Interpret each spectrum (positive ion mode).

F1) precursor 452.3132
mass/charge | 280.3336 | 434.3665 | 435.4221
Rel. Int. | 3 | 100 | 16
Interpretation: The ion is C22H47NO6P+. This scan alone may not settle the call. Much of the strong signal is not assigned to this ion. Elutes at 24.0 min.

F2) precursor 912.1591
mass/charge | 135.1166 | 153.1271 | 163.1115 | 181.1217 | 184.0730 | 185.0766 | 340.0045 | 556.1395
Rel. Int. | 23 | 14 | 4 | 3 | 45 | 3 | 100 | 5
annotation | C10H15+ | - | - | - | C5H15NO4P+ | - | - | -
Interpretation: [M+H]+ of C27H44N7O20P3S; a weak lead is 3-Hydroxy-3-methylglutaryl-CoA, CC(O)(CC(=O)O)CC(=O)SCCNC(=O)CCNC(=O)C(O)C(C)(C)COP(=O)(O)OP(=O)(O)OCC1OC(n2cnc3c(N)ncnc32)C(O)C1OP(=O)(O)O or something close to it. Elutes at 23.9 min.
Ranked candidates for C27H44N7O20P3S [M+H]+: 3-Hydroxy-3-methylglutaryl-CoA, CC(O)(CC(=O)O)CC(=O)SCCNC(=O)CCNC(=O)C(O)C(C)(C)COP(=O)(O)OP(=O)(O)OCC1OC(n2cnc3c(N)ncnc32)C(O)C1OP(=O)(O)O, p=37% | other, p=63%

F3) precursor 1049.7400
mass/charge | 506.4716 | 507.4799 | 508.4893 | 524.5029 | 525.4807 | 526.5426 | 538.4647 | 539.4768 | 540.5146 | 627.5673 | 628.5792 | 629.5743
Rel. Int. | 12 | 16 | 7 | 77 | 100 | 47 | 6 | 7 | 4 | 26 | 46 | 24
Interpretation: Ion formula probably C52H109N2O14P2+. The selected precursor is its M+2 isotope peak. Elutes at 23.5 min.

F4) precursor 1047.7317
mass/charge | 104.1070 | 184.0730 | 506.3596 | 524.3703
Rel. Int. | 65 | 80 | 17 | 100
annotation | C5H14NO+ | C5H15NO4P+ | - | -
Interpretation: The ion is C52H109N2O14P2+. Elutes at 23.7 min.

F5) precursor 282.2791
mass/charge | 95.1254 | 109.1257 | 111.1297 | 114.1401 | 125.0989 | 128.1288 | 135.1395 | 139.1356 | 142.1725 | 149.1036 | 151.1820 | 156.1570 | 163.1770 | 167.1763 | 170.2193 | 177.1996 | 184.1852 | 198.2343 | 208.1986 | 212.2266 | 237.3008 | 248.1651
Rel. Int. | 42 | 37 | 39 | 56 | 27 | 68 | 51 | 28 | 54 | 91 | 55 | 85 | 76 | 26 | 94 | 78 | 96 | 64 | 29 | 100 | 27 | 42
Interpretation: Ion formula probably C18H36NO+. Much of the strong signal is not assigned to this ion. Elutes at 24.4 min.

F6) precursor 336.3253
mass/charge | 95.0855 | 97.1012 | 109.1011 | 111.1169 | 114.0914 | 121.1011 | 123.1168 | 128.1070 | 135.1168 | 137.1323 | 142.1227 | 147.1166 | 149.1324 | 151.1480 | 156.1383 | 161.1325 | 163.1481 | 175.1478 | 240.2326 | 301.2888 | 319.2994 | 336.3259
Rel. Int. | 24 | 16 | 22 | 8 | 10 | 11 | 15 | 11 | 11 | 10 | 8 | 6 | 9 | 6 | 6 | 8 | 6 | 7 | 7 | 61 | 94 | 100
annotation | C7H11+ | C7H13+ | C8H13+ | C8H15+ | C6H12NO+ | C9H13+ | C9H15+ | C7H14NO+ | C10H15+ | C10H17+ (C12H25NO lost) | C8H16NO+ (C14H26 lost) | C11H15+ (C11H27NO lost) | C11H17+ (C11H25NO lost) | C11H19+ (C11H23NO lost) | C9H18NO+ (C13H24 lost) | C12H17+ (C10H25NO lost) | C12H19+ (C10H23NO lost) | C13H19+ (C9H23NO lost) | C15H30NO+ (C7H12 lost) | C22H37+ (H2O + NH3 lost) | C22H39O+ (NH3 lost) | C22H42NO+ precursor
Interpretation: A weak lead: FA 22:2 amide, C22H41NO, [M+H]+. Elutes at 23.9 min.

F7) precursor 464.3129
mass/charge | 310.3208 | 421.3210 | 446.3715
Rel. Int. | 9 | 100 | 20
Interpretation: The ion is C23H47NO6P+. This scan alone may not settle the call. Much of the strong signal is not assigned to this ion. Elutes at 24.2 min.

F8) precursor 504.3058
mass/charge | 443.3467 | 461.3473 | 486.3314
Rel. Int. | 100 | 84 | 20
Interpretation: Ion formula probably C23H48NNaO7P+. This scan alone may not settle the call. Much of the strong signal is not assigned to this ion. Elutes at 24.3 min.

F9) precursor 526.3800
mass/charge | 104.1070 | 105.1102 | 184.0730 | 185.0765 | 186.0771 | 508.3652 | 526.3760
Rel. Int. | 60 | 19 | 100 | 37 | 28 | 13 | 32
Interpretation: Ion formula probably C26H55NO7P+. The selected precursor is its M+2 isotope peak. Elutes at 23.6 min.

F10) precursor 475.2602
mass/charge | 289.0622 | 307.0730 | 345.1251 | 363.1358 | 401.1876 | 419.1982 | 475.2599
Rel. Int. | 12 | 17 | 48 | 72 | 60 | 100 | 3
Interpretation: Losses from the precursor: C4H8 to 419.1982. Tentative formulas, best first: C27H40O5P+ (score 0.44, explains 100%); C26H39N2O4S+ (score 0.14, explains 100%); C29H35N2O4+ (score 0.13, explains 98%). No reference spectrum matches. Elutes at 23.0 min.

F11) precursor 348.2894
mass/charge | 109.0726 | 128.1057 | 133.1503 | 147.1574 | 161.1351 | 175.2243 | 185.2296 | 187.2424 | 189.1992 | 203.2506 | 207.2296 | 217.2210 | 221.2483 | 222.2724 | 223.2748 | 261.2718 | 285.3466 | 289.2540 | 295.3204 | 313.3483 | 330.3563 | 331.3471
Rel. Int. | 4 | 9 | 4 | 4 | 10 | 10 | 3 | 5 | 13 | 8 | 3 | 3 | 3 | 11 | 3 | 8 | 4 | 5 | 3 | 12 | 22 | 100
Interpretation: Ion formula probably C22H38NO2+. Much of the strong signal is not assigned to this ion. Elutes at 23.3 min.

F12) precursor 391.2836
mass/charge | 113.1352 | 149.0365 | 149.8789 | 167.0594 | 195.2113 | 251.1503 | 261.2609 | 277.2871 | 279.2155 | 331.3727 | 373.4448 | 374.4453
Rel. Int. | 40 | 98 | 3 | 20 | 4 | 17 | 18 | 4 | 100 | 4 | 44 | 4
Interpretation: Ion formula probably C24H39O4+. Much of the strong signal is not assigned to this ion. Elutes at 24.0 min.

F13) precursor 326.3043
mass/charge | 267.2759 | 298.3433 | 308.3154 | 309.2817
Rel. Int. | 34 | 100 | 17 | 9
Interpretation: The ion is C20H40NO2+. Much of the strong signal is not assigned to this ion. Elutes at 23.9 min.

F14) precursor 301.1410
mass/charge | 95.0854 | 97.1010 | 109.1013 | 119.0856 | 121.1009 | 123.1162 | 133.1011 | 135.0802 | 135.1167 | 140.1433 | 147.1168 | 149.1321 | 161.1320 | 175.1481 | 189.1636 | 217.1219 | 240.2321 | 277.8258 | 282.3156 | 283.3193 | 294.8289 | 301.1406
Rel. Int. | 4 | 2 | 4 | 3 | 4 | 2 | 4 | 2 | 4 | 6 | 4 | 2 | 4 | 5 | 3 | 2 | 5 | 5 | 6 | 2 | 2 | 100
annotation | C7H11+ | C7H13+ | C8H13+ (C8H9NaO4 lost) | C9H11+ (C7H11NaO4 lost) | C9H13+ (C7H9NaO4 lost) | C9H15+ (C7H7NaO4 lost) | C10H13+ (C6H9NaO4 lost) | C9H11O+ (C7H11NaO3 lost) | C10H15+ (C6H7NaO4 lost) | - | C11H15+ (C5H7NaO4 lost) | C11H17+ (C5H5NaO4 lost) | C12H17+ (C4H5NaO4 lost) | C13H19+ (C3H3NaO4 lost) | C14H21+ (C2HNaO4 lost) | C14H17O2+ (C2H5NaO2 lost) | - | - | - | - | - | C16H22NaO4+ precursor
Interpretation: Ion C16H22NaO4+, likely [M+Na]+ of C16H22O4; structure open. This scan alone may not settle the call. Elutes at 24.5 min.
Ranked candidates for C16H22O4 [M+Na]+: Diisobutyl phthalate, CC(C)COC(=O)c1ccccc1C(=O)OCC(C)C, p=18% | Dibutyl terephthalate, CCCCOC(=O)c1ccc(C(=O)OCCCC)cc1, p=7% | other, p=75%

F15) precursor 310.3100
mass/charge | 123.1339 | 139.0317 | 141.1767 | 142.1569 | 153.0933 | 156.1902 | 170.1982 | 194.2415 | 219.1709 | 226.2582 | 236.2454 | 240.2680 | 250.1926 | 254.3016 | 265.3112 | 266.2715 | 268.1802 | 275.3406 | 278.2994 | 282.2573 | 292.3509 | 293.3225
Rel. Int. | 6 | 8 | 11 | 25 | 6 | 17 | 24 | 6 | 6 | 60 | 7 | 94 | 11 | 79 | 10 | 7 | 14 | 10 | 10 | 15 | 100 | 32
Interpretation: Ion formula probably C20H40NO+. Elutes at 24.1 min.

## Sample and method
Source: Mus musculus; MERS coronavirus
Instrument: LTQ Orbitrap Velos
Time: day 4
Treatment: icMERS-CoV MA1 infection, 5x10^6 pfu
Strain: C57BL/6J-hDPP4
Material: lung
Method: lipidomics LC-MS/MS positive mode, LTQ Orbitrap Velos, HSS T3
Dose: 5x10^6 pfu
Title: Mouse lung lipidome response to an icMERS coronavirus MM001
